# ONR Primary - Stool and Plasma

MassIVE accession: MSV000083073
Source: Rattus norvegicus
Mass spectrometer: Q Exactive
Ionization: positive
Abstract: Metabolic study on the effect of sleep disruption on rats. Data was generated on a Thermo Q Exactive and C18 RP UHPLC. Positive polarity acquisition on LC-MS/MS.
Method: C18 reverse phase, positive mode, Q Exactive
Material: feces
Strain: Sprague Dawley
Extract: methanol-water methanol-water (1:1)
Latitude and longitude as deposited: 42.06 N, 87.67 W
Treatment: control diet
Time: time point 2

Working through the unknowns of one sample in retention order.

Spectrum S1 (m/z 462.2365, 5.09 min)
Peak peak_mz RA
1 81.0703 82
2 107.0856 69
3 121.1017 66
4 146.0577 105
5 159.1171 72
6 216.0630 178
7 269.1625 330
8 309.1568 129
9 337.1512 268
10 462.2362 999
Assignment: Small ions: 159.1171 C12H15+, 121.1017 C9H13+, 107.0856 C8H11+, 81.0703 C6H9+. No confident formula. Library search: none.

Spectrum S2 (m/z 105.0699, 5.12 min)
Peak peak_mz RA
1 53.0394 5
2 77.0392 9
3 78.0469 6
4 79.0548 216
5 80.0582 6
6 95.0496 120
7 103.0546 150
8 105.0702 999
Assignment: Ion formula C8H9+; adduct and structure open.

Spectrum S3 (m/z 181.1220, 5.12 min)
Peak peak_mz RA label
1 93.0704 152 C7H9+ loss of C4H8O2
2 107.0859 66 C8H11+ loss of C3H6O2
3 119.0858 83 C9H11+ loss of C2H6O2
4 120.0811 53
5 121.1013 999 C9H13+ loss of C2H4O2
6 135.1168 72 C10H15+ loss of CH2O2
7 138.0913 57
8 145.1011 51 C11H13+ loss of 2 H2O
9 163.1116 192 C11H15O+ loss of H2O
10 181.1223 60 C11H17O2+ (precursor)
Assignment: Ion C11H17O2+, likely [M+H]+ of C11H16O2; structure open.

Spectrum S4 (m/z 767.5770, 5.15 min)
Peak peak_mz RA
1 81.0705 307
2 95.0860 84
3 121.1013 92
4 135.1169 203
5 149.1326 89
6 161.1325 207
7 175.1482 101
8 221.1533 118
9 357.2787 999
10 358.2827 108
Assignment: Small ions: 161.1325 C12H17+, 149.1326 C11H17+, 135.1169 C10H15+, 121.1013 C9H13+, 95.0860 C7H11+, 81.0705 C6H9+. No confident formula. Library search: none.

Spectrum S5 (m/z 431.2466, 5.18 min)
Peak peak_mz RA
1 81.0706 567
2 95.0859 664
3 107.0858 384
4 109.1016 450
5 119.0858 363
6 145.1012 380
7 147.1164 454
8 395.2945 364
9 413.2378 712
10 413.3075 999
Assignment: Mass differences fit H2O to 413.2378. Small ions: 145.1012 C11H13+, 119.0858 C9H11+, 109.1016 C8H13+, 107.0858 C8H11+, 95.0859 C7H11+. No confident formula. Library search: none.

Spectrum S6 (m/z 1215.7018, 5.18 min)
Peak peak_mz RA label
1 148.0732 192 C7H11NNaO+
2 202.0838 807
3 203.0870 29
4 315.1677 999
5 316.1717 62
6 327.1678 222
7 619.3464 99
Assignment: Tentative composition C66H96N8NaO12+. Class: Tetrapyrroles and derivatives.
Possible structures for C33H48N4O6 [2M+Na]+ (probability): Stercobilinogen, CCC1C(=O)NC(Cc2[nH]c(Cc3[nH]c(CC4NC(=O)C(C)C4CC)c(C)c3CCC(=O)O)c(CCC(=O)O)c2C)C1C (0.30); not listed (0.70)

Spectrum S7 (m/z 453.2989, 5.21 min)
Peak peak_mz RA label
1 95.0860 77 C7H11+
2 107.0861 72 C8H11+
3 109.1015 105 C8H13+
4 119.0859 70 C9H11+
5 135.1170 62 C10H15+
6 145.1011 72 C11H13+
7 159.1167 104 C12H15+
8 171.1168 68 C13H15+
9 413.2663 999 C24H38NaO4+ loss of C3H4
10 453.2979 390 C27H42NaO4+ (precursor)
Assignment: Tentative composition C27H42NaO4+. Another ion of the same compound would help confirm this.

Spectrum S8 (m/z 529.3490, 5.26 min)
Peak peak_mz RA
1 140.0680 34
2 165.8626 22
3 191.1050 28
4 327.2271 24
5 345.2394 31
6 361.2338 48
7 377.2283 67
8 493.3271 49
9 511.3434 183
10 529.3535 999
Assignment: Tentative composition C30H50NaO6+. This scan alone may not settle the call.

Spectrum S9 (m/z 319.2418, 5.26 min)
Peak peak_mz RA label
1 95.0861 77 C7H11+
2 109.1013 91 C8H13+
3 121.1010 103 C9H13+
4 149.0962 79
5 159.1165 156 C12H15+
6 209.1317 103
7 211.1478 116 C16H19+
8 223.1478 160 C17H19+ loss of C7H12
9 263.1793 111 C20H23+ loss of C4H8
10 319.2423 999 C24H31+ (precursor)
Assignment: Tentative composition C24H31+.

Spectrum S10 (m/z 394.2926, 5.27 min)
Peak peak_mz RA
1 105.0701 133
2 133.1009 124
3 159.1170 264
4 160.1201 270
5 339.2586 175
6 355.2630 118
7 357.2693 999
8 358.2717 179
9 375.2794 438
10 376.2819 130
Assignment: Small ions: 159.1170 C12H15+, 133.1009 C10H13+, 105.0701 C8H9+. No confident formula. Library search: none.

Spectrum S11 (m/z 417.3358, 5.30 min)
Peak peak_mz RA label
1 95.0859 917 C7H11+
2 107.0858 679 C8H11+
3 109.1017 592 C8H13+
4 147.1168 657 C11H15+
5 159.1167 672 C12H15+
6 281.2261 999
7 299.2373 785 C21H31O+
8 381.3155 589 C27H41O+ loss of 2 H2O
9 399.3241 669
10 417.3385 748 C27H45O3+ (precursor)
Assignment: Ion C27H45O3+, likely [M+H]+ of C27H44O3; structure open. Class: Steroids and steroid derivatives.
Possible structures for C27H44O3 [M+H]+ (probability): CC(C)CC(=O)CC(C)C1CCC2C3CC=C4C(O)C(O)CCC4(C)C3CCC12C (0.17); CC(C)CC(=O)CC(C)(O)C1CCC2C3CC=C4CC(O)CCC4(C)C3CCC21C (0.10); not listed (0.73)

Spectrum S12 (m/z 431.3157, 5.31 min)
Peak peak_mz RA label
1 75.0270 999
2 81.0704 254 C6H9+
3 92.0533 288
4 95.0860 255 C7H11+
5 119.0855 190 C9H11+
6 133.1013 190 C10H13+
7 135.1171 197 C10H15+
8 147.1170 187 C11H15+
9 161.1325 210 C12H17+
10 413.3037 330
Assignment: Tentative composition C27H43O4+.
Possible structures for C27H46O6 [M+H-2H2O]+ (probability): CC(CCC(=O)OCC(O)CO)C1CCC2C3C(O)CC4CC(O)CCC4(C)C3CCC12C (in silico) (0.06); CC(CCC(=O)OCC(O)CO)C1CCC2C3CC(O)C4CC(O)CCC4(C)C3CCC12C (in silico) (0.04); not listed (0.90)

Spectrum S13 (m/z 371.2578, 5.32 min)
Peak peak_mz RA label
1 95.0862 130 C7H11+
2 119.0855 132 C9H11+
3 145.1011 158 C11H13+
4 147.1167 122 C11H15+
5 157.1013 149 C12H13+
6 159.1162 223 C12H15+
7 211.1478 126 C16H19+
8 335.2359 106
9 353.2473 552 C24H33O2+ loss of H2O
10 371.2571 999 C24H35O3+ (precursor)
Assignment: Ion C24H35O3+, likely [M+H-2H2O]+ of C24H38O5; structure open. Class: Steroids and steroid derivatives.
Possible structures for C24H38O5 [M+H-2H2O]+ (probability): CC(CCC(=O)O)C1CCC2C3C(=CC(O)C12C)C1(C)CCC(O)CC1CC3O (0.12); CC(CCC(=O)O)C1CCC2C3C(=O)C(O)C4CC(O)CCC4(C)C3CCC12C (0.10); CC(CCC(=O)O)C1CCC2C3C(O)C=C4CC(O)CCC4(C)C3C(O)CC12C (0.03); not listed (0.75)

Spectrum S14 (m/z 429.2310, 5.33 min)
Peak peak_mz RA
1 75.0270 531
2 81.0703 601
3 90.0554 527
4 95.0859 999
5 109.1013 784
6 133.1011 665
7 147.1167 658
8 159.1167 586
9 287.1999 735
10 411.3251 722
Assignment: Small ions: 159.1167 C12H15+, 147.1167 C11H15+, 133.1011 C10H13+, 109.1013 C8H13+, 95.0859 C7H11+, 90.0554 C3H8NO2+, 81.0703 C6H9+. No confident formula. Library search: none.

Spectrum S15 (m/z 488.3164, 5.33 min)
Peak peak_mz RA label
1 81.0706 204 C6H9+
2 86.0969 881 C5H12N+
3 109.1015 134 C8H13+
4 132.1019 999 C6H14NO2+
5 147.1169 135 C11H15+
6 161.1322 142 C12H17+
7 321.2573 244 C24H33+
8 339.2679 257 C24H35O+
9 470.3609 217
10 488.3135 444 C27H47NNaO3S+ (precursor)
Assignment: [M+Na]+ of C27H47NO3S; a weak lead is CSCCNC(=O)CCC(C)C1CCC2C3CCC4CC(O)CCC4(C)C3CC(O)C12C or something close to it. Class: Steroids and steroid derivatives. Another ion of the same compound would help confirm this.

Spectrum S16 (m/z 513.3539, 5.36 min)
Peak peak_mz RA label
1 191.1040 33 C10H16NaO2+
2 329.2460 49 C20H34NaO2+
3 345.2415 81 C20H34NaO3+
4 361.2353 101 C20H34NaO4+
5 413.2372 41
6 413.3030 39 C25H42NaO3+
7 431.2473 81
8 449.2605 59
9 467.2645 62
10 513.3568 999 C30H50NaO5+ (precursor)
Assignment: Ion C30H50NaO5+, likely [M+Na]+ of C30H50O5; structure open.

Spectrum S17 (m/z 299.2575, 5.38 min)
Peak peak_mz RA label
1 69.0705 273 C5H9+
2 81.0704 181 C6H9+
3 83.0860 273 C6H11+
4 95.0859 228 C7H11+
5 97.1015 289 C7H13+
6 111.1170 155 C8H15+
7 133.1012 188 C10H13+
8 159.1167 891 C12H15+
9 211.1480 276
10 253.1948 999
Assignment: Tentative composition C18H35O3+.
Possible structures for C18H34O3 [M+H]+ (probability): FA 18:1+1O, CCCCCCCCC1OC1CCCCCCCC(=O)O (0.07); not listed (0.93)

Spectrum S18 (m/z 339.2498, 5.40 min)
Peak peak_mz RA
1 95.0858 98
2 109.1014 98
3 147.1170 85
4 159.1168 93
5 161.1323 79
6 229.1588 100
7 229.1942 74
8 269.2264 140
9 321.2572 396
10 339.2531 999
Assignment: Small ions: 109.1014 C8H13+, 95.0858 C7H11+. No confident formula. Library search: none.

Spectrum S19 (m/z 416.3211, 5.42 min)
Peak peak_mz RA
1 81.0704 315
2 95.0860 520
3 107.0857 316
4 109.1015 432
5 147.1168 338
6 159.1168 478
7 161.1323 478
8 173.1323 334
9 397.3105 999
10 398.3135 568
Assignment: Small ions: 173.1323 C13H17+, 161.1323 C12H17+, 159.1168 C12H15+, 147.1168 C11H15+, 109.1015 C8H13+, 107.0857 C8H11+, 95.0860 C7H11+, 81.0704 C6H9+. No confident formula. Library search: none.

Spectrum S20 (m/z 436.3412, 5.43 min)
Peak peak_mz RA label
1 81.0706 693 C6H9+
2 95.0860 891 C7H11+
3 107.0857 999 C8H11+
4 109.1016 679 C8H13+
5 121.1012 637 C9H13+
6 145.1011 891 C11H13+
7 147.1168 672 C11H15+
8 309.2587 973 C23H33+
9 355.2636 773 C24H35O2+ loss of C2H11NO2
10 373.2732 716 C24H37O3+ loss of C2H9NO
Assignment: Ion C26H46NO4+, likely [M+NH4]+ of C26H42O4; structure open. Class: Steroids and steroid derivatives.
Possible structures for C26H42O4 [M+NH4]+ (probability): CCOC(=O)CCC(C)C1CCC2C3CCC4CC(O)CCC4(C)C3CC(=O)C12C (in silico) (0.17); Maxacalcitol, C=C1C(=CC=C2CCCC3(C)C2CCC3C(C)OCCC(C)(C)O)CC(O)CC1O (0.12); CCC1C(=O)C2C3CCC(C(C)CCC(=O)O)C3(C)CCC2C2(C)CCC(O)CC12 (0.04); not listed (0.67)

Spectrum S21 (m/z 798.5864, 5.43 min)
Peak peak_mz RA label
1 145.1010 127 C11H13+
2 215.1780 55
3 309.2574 701 C23H33+
4 310.2599 72
5 337.2531 211 C24H33O+
6 355.2629 581 C24H35O2+
7 373.2733 896 C24H37O3+
8 374.2772 55
9 391.2839 999 C24H39O4+
10 392.2876 109
Assignment: Tentative composition C48H80NO8+. Another ion of the same compound would help confirm this.

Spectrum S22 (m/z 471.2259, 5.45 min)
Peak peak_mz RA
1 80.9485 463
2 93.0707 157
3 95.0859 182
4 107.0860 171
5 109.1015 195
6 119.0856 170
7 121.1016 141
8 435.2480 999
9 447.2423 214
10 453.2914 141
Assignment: Small ions: 121.1016 C9H13+, 119.0856 C9H11+, 109.1015 C8H13+, 107.0860 C8H11+, 95.0859 C7H11+. No confident formula. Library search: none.

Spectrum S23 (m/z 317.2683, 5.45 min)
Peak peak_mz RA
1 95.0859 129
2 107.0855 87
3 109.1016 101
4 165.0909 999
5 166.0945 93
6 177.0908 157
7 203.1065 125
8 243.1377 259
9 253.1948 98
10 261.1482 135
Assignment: Ion C18H37O4+, likely [M+H]+ of C18H36O4; structure open.

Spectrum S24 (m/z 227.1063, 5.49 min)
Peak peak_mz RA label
1 91.0546 210 C7H7+
2 117.0700 380 C9H9+
3 121.0649 162 C8H9O+
4 129.0699 67 C10H9+ loss of C5H6O2
5 135.0440 71 C8H7O2+ loss of C7H8
6 143.0854 86 C11H11+ loss of C4H4O2
7 149.0596 280 C9H9O2+ loss of C6H6
8 167.0854 97 C13H11+ loss of C2H4O2
9 212.0829 72 C14H12O2+•
10 227.1064 999 C15H15O2+ (precursor)
Assignment: Tentatively Pinosylvin methyl ether, COc1cc(O)cc(C=Cc2ccccc2)c1 (C15H14O2, [M+H]+). Class: Stilbenes.
Possible structures for C15H14O2 [M+H]+ (probability): Pinosylvin methyl ether, COc1cc(O)cc(C=Cc2ccccc2)c1 (0.65); C=C1C(OC)=CC(=O)C1C=Cc1ccccc1 (0.04); 5-methoxy-2-[(E)-2-phenylethenyl]phenol, COc1ccc(C=Cc2ccccc2)c(O)c1 (0.03); not listed (0.28)

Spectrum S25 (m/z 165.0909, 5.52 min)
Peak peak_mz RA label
1 67.0549 45 C5H7+ loss of C5H6O2
2 81.0704 33 C6H9+ loss of C4H4O2
3 95.0858 33 C7H11+ loss of C3H2O2
4 109.1014 109 C8H13+ loss of C2O2
5 115.9645 52
6 119.0856 86 C9H11+ loss of CH2O2
7 122.0729 34 C8H10O+•
8 124.0869 37
9 137.0960 269 C9H13O+ loss of CO
10 165.0909 999 C10H13O2+ (precursor)
Assignment: Ion C10H13O2+, likely [M+H]+ of C10H12O2; structure open.
Possible structures for C10H12O2 [M+H]+ (probability): Duroquinone, CC1=C(C)C(=O)C(C)=C(C)C1=O (0.46); not listed (0.54)

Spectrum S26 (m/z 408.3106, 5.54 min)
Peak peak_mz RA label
1 81.0704 79 C6H9+
2 109.1014 75 C8H13+
3 121.1017 73 C9H13+
4 135.1167 65 C10H15+
5 149.0963 117 C10H13O+
6 159.1164 64 C12H15+
7 213.1640 89 C16H21+
8 355.2628 999 C24H35O2+ loss of 2 H2O + NH3
9 356.2671 147
10 373.2727 456
Assignment: Ion C24H42NO4+, likely [M+NH4]+ of C24H38O4; structure open. Class: Steroids and steroid derivatives.
Possible structures for C24H38O4 [M+NH4]+ (probability): Apocholic acid, CC(CCC(=O)O)C1CCC2=C3CCC4CC(O)CCC4(C)C3CC(O)C21C (0.30); 7alpha-hydroxy-3-oxo-5beta-cholan-24-oate, CC(CCC(=O)O)C1CCC2C3C(O)CC4CC(=O)CCC4(C)C3CCC12C (0.24); CC(CCC(=O)O)C1CCC2C3CC(=O)C4CC(O)CCC4(C)C3CCC12C (0.09); 3beta-Hydroxy-11-oxo-5beta-cholan-24-oic Acid, CC(CCC(=O)O)C1CCC2C3CCC4CC(O)CCC4(C)C3C(=O)CC12C (0.03); not listed (0.34)

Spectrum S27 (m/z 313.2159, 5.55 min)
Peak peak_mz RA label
1 119.0857 999 C9H11+
2 133.1012 161 C10H13+
3 145.1010 158 C11H13+
4 157.1011 250 C12H13+
5 159.1169 133 C12H15+
6 171.1168 322 C13H15+
7 185.0960 146 C13H13O+
8 185.1319 105 C14H17+
9 199.1477 116 C15H19+
10 313.2161 604 C21H29O2+ (precursor)
Assignment: Tentative composition C21H29O2+.

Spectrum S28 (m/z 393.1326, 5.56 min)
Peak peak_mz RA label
1 107.0493 236 C7H7O+
2 126.0528 156
3 179.0337 970 C9H7O4+
4 197.0443 972 C9H9O5+
5 268.2638 102
6 287.0913 859 C16H15O5+
7 290.2448 111
8 299.0912 999 C17H15O5+ loss of C6H6O
9 335.3024 259
10 356.2654 119
Assignment: [M+H]+ of C23H20O6; a weak lead is methylphelligrin A, COc1cc2c(c(O)c1Cc1ccccc1O)C(=O)CC(c1ccc(O)cc1)O2 or something close to it. Class: Diarylheptanoids.
Possible structures for C23H20O6 [M+H]+ (probability): COc1cc(O)c(Cc2ccccc2O)c(O)c1C(=O)C=Cc1ccc(O)cc1 (0.17); methylphelligrin A, COc1cc2c(c(O)c1Cc1ccccc1O)C(=O)CC(c1ccc(O)cc1)O2 (0.14); Methylphelligrin B, COc1cc(O)c2c(c1Cc1ccccc1O)OC(c1ccc(O)cc1)CC2=O (0.11); COc1cc(O)c(Cc2ccccc2O)c2c1C(=O)CC(c1ccc(O)cc1)O2 (in silico) (0.10); not listed (0.48)

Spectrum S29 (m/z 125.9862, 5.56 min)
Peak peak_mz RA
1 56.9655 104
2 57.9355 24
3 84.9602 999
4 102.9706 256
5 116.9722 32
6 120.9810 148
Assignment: Likely calcium adduct ion: CaC3H4NO2+.

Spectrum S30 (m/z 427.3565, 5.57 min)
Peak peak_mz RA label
1 62.0608 154
2 69.0706 125 C5H9+
3 81.0705 156 C6H9+
4 95.0861 247 C7H11+
5 109.1014 133 C8H13+
6 149.0960 999 C10H13O+
7 175.1117 153 C12H15O+
8 189.1272 307 C13H17O+
9 285.2418 275
10 286.2462 134
Assignment: Ion C29H47O2+, likely [M+H]+ of C29H46O2; structure open. Class: Prenol lipids.
Possible structures for C29H46O2 [M+H]+ (probability): CC(C)=CCCC(C)=CCCC(C)CCCC1(C)CCc2c(C)c(O)c(C)c(C)c2O1 (0.14); CC(=CCCC1(C)CCc2c(C)cc(C)c(C)c2O1)CCC=C(C)CCCC(C)CO (in silico) (0.09); not listed (0.77)
